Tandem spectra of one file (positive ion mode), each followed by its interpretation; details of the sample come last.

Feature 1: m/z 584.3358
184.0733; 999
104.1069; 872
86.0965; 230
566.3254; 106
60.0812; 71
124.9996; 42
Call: Tentatively the lipid LPC 22:6;O (C30H50NO8P, [M+H]+). (p = 0.58). Elutes at 313 s.
Peak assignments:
  60.0812 = C3H10N+
  86.0965 = C5H12N+
  104.1069 = C5H14NO+
  124.9996 = C2H6O4P+
  184.0733 = C5H15NO4P+
  566.3254 = C30H49NO7P+ loss of H2O

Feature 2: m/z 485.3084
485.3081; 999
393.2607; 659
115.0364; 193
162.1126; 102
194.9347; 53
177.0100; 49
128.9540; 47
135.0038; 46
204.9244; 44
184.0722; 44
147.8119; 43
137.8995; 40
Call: Likely formula C24H46O8 ([M+Na]+, ion C24H46NaO8+). A better scan would help confirm this. (p = 0.78). Elutes at 317 s.
Peak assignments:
  115.0364 = C3H8NaO3+
  393.2607 = C21H38NaO5+ loss of C3H8O3
  485.3081 = precursor

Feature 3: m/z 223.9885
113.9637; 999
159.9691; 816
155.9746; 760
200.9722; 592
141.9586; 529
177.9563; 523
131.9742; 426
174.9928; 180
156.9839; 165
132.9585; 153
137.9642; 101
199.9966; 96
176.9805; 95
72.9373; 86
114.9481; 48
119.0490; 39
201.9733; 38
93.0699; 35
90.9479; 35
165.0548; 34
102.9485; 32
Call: Likely inorganic or metal-containing ion. (p = 0.80). Elutes at 313 s.

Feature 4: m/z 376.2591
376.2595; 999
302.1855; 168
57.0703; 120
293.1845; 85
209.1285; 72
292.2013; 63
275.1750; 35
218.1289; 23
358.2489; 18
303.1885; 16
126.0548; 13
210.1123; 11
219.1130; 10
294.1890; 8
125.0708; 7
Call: Likely CC(C)(C)C(=O)Nc1cc(NC(=O)C(C)(C)C)cc(NC(=O)C(C)(C)C)c1 (C21H33N3O3, [M+H]+). (p = 0.76). Elutes at 320 s.
Structure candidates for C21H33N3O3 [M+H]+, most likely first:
  CC(C)(C)C(=O)Nc1cc(NC(=O)C(C)(C)C)cc(NC(=O)C(C)(C)C)c1, p=76%
  none of these, p=24%
Peak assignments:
  57.0703 = C4H9+ (*C(C)(C)C)
  126.0548 = C6H8NO2+
  209.1285 = C11H17N2O2+
  210.1123 = C11H16NO3+
  218.1289 = C12H16N3O+
  219.1130 = C12H15N2O2+
  275.1750 = C16H23N2O2+ (*c1cc(NC(=O)C(C)(C)C)cc(NC(=O)C(C)(C)C)c1)
  292.2013 = C16H26N3O2+ (*Nc1cc(NC(=O)C(C)(C)C)cc(NC(=O)C(C)(C)C)c1)
  302.1855 = C17H24N3O2+ loss of C4H10O
  358.2489 = C21H32N3O2+ loss of H2O
  376.2595 = precursor

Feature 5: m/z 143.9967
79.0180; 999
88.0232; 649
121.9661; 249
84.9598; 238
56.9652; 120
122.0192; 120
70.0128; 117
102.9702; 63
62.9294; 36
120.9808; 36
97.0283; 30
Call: Likely inorganic or metal-containing ion. A better scan would help confirm this. (p = 0.78). Elutes at 307 s.

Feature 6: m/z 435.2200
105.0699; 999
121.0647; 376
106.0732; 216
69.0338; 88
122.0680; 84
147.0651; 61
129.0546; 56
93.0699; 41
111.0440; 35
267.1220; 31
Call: Fragments with one fitting formula: 129.0546 C6H9O3+, 121.0647 C8H9O+, 105.0699 C8H9+, 69.0338 C4H5O+. No formula scored well. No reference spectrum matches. Elutes at 307 s.

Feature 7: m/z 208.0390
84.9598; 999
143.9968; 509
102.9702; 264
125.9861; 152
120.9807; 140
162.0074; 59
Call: Reads as calcium adduct ion (CaC7H10N3O2+). (p = 0.80). Elutes at 312 s.

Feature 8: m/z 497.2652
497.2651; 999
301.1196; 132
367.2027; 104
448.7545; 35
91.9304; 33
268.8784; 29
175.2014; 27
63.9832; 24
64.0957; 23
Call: Likely formula C23H42N2O6S ([M+Na]+, ion C23H42N2NaO6S+). This ion alone may not settle the call. (p = 0.79). Elutes at 313 s.
Peak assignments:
  301.1196 = C11H22N2NaO4S+
  367.2027 = C17H32N2NaO3S+
  497.2651 = precursor

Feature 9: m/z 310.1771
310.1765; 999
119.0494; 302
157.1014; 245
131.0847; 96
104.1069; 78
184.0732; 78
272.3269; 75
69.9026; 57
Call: Tentative composition C15H24N3O4+. A better scan would help confirm this. (p = 0.69). Elutes at 318 s.
Peak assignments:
  104.1069 = C5H14NO+
  119.0494 = C8H7O+
  131.0847 = C10H11+
  157.1014 = C12H13+
  184.0732 = C9H12O4+•
  310.1765 = precursor

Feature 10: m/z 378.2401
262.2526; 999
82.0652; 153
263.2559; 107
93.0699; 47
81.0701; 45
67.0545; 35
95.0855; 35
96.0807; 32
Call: Composition C18H37NO5P+; not identified further. Elutes at 314 s.

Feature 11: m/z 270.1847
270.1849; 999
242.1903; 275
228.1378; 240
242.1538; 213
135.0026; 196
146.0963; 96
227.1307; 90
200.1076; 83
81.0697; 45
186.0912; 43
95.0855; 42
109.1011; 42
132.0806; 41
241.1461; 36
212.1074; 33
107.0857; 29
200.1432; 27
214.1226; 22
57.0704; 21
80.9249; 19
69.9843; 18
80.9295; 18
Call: Tentative composition C18H24NO+. (p = 0.69). Elutes at 317 s.
Peak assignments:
  57.0704 = C4H9+
  81.0697 = C6H9+
  95.0855 = C7H11+
  107.0857 = C8H11+
  109.1011 = C8H13+
  132.0806 = C9H10N+
  146.0963 = C10H12N+
  186.0912 = C12H12NO+ loss of C6H12
  200.1076 = C13H14NO+ loss of C5H10
  200.1432 = C14H18N+ loss of C4H6O
  212.1074 = C14H14NO+ loss of C4H10
  214.1226 = C14H16NO+ loss of C4H8
  227.1307 = C15H17NO+•
  228.1378 = C15H18NO+ loss of C3H6
  241.1461 = C16H19NO+•
  242.1538 = C16H20NO+ loss of C2H4
  242.1903 = C17H24N+ loss of CO
  270.1849 = precursor

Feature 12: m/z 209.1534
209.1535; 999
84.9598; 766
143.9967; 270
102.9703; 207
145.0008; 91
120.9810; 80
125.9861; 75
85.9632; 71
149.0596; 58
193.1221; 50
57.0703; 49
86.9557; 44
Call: Tentative composition C13H21O2+. The call may need more than this one scan. Much of the strong signal is not assigned to this ion. Elutes at 308 s.

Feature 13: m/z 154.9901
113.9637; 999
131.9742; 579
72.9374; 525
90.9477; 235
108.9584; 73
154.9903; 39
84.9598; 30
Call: Likely inorganic or metal-containing ion. (p = 0.80). Elutes at 314 s.

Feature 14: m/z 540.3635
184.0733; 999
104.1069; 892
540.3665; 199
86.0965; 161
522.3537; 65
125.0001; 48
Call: Likely formula C26H54NO8P ([M+H]+, ion C26H55NO8P+). (p = 0.94). Elutes at 317 s.
Peak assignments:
  86.0965 = C5H12N+
  104.1069 = C5H14NO+
  125.0001 = C2H6O4P+
  184.0733 = C5H15NO4P+
  522.3537 = C26H53NO7P+ loss of H2O
  540.3665 = precursor

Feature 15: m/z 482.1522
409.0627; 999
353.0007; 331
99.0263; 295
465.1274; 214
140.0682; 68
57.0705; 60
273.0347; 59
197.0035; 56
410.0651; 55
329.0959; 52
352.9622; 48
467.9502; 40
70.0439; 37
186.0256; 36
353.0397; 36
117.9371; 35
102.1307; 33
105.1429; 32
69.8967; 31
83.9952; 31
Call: Losses from the precursor: NH3 to 465.1274. Ranked ion formulas (unconfirmed): C28H24N3O3S+ (63% of fragment height). If C28H24N3O3S+: fragments: 465.1274 C28H21N2O3S+, 409.0627 C24H13N2O3S+, 99.0263 C5H7S+, 57.0705 C4H9+. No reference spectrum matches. Elutes at 320 s.

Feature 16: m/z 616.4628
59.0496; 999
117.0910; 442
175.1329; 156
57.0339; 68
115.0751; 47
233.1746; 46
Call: [M+NH4]+ of C30H62O11; best candidate, uncertain: PPG (10), CC(O)COC(C)COC(C)COC(C)COC(C)COC(C)COC(C)COC(C)COC(C)COC(C)CO. (p = 0.68). Elutes at 316 s.
Structure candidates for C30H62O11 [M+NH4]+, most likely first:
  PPG (10), CC(O)COC(C)COC(C)COC(C)COC(C)COC(C)COC(C)COC(C)COC(C)COC(C)CO, p=68%
  CC(O)COC(C)COC(C)COC(C)COC(C)COCC(C)OCC(C)OCC(C)OCC(C)OCC(C)O, p=6%
  none of these, p=26%
Peak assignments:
  57.0339 = C3H5O+
  59.0496 = C3H7O+
  115.0751 = C6H11O2+
  117.0910 = C6H13O2+
  175.1329 = C9H19O3+
  233.1746 = C12H25O4+

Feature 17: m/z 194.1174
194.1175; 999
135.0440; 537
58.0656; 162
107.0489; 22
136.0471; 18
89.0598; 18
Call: [M]+ of C11H16NO2; best candidate, uncertain: (4-carboxyphenyl)methyl-trimethylazanium, C[N+](C)(C)Cc1ccc(C(=O)O)cc1. (p = 0.58). Elutes at 312 s.
Structure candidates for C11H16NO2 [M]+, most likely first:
  (4-carboxyphenyl)methyl-trimethylazanium, C[N+](C)(C)Cc1ccc(C(=O)O)cc1, p=58%
  (3-carboxyphenyl)methyl-trimethylazanium, C[N+](C)(C)Cc1cccc(C(=O)O)c1, p=6%
  none of these, p=36%
Peak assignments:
  58.0656 = C3H8N+
  107.0489 = C7H7O+ loss of C4H9NO
  135.0440 = C8H7O2+ loss of C3H9N
  194.1175 = precursor

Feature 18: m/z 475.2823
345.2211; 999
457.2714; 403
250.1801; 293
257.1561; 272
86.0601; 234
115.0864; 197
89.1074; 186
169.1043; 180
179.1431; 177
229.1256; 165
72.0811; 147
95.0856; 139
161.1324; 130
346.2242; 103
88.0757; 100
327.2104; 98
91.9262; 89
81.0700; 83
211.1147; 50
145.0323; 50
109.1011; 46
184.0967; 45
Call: Likely formula C23H42N2O6S ([M+H]+, ion C23H43N2O6S+). (p = 0.84). Elutes at 309 s.
Peak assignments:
  72.0811 = C4H10N+
  81.0700 = C6H9+
  86.0601 = C4H8NO+
  88.0757 = C4H10NO+
  89.1074 = C4H13N2+
  95.0856 = C7H11+
  109.1011 = C8H13+
  115.0864 = C5H11N2O+
  145.0323 = C6H9O2S+
  161.1324 = C12H17+
  169.1043 = C10H17S+
  179.1431 = C12H19O+
  184.0967 = C9H14NO3+
  211.1147 = C12H19OS+
  229.1256 = C12H21O2S+
  250.1801 = C15H24NO2+
  257.1561 = C14H25O2S+
  327.2104 = C17H31N2O2S+
  345.2211 = C17H33N2O3S+
  457.2714 = C23H41N2O5S+ loss of H2O

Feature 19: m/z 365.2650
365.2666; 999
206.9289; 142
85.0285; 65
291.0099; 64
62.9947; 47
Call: Tentative composition C20H38NaO4+. This ion alone may not settle the call. Elutes at 316 s.

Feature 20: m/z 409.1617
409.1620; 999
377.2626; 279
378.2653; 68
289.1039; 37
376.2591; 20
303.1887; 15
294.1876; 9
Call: Composition C22H26NaO6+; not identified further. This ion alone may not settle the call. Elutes at 320 s.

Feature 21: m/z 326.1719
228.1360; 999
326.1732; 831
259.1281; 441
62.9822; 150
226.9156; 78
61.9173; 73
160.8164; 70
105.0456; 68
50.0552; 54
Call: Likely formula C18H25NO3 ([M+Na]+, ion C18H25NNaO3+). This ion alone may not settle the call. (p = 0.71). Elutes at 309 s.
Peak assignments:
  228.1360 = C13H19NNaO+ loss of C5H6O2
  326.1732 = precursor

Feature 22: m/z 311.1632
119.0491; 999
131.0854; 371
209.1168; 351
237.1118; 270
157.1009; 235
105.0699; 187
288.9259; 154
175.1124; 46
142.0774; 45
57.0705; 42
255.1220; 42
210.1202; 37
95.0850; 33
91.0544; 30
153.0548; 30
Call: Tentative composition C20H23O3+. (p = 0.82). Elutes at 311 s.
Peak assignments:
  57.0705 = C4H9+
  105.0699 = C8H9+
  119.0491 = C8H7O+
  131.0854 = C10H11+
  157.1009 = C12H13+
  175.1124 = C12H15O+
  209.1168 = C12H17O3+
